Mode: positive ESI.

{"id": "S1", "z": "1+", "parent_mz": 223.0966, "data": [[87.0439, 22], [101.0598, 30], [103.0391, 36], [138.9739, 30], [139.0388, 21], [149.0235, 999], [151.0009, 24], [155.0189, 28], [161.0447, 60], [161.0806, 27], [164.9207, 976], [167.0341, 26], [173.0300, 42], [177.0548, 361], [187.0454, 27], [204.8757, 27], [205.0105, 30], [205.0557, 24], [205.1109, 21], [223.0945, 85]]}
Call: Likely Diethyl phthalate, CCOC(=O)c1ccccc1C(=O)OCC (C12H14O4, [M+H]+). Retention 4.6 min.
Candidates for C12H14O4 [M+H]+, with the chance of each: Diethyl phthalate, CCOC(=O)c1ccccc1C(=O)OCC: 0.78 | not listed: 0.22
Assigned peaks: 149.0235 C8H5O3+ loss of C4H10O | 177.0548 C10H9O3+ loss of C2H6O | 223.0945 C12H15O4+ (precursor)

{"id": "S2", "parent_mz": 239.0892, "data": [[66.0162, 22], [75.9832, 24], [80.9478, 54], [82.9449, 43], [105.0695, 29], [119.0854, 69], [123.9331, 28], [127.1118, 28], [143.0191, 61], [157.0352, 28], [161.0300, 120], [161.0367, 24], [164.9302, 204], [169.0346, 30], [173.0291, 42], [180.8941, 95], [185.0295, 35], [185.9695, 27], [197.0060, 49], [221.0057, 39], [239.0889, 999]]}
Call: Best ion formula, uncertain: C10H16NaO5+. This ion alone may not settle the call. Retention 4.6 min.

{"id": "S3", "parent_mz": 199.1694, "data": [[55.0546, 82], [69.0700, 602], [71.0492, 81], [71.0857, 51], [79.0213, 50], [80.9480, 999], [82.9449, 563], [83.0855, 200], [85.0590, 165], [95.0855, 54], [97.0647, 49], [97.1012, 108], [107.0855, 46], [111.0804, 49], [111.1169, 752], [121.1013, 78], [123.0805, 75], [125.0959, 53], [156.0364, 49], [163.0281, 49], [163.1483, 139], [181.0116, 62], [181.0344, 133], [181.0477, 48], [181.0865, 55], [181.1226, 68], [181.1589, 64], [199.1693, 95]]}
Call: The ion is C12H23O2+. Retention 4.9 min.

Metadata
Source given for the study: environmental samples
Sample metadata: material: algae extract 45% in marine DOM; method: laboratory 24; extract: PPL solid-phase extraction
Project: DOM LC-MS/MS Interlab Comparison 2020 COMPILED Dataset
